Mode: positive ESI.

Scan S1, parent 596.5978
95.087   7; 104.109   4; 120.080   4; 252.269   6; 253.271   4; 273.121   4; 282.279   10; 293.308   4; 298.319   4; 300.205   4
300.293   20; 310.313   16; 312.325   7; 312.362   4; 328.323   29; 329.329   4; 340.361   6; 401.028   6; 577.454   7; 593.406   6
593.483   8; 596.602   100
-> Best ion formula, uncertain: C38H78NO3+. Retention time: 10.8 min.

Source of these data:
Sample origin: Mus musculus
Acquired on: maXis
Study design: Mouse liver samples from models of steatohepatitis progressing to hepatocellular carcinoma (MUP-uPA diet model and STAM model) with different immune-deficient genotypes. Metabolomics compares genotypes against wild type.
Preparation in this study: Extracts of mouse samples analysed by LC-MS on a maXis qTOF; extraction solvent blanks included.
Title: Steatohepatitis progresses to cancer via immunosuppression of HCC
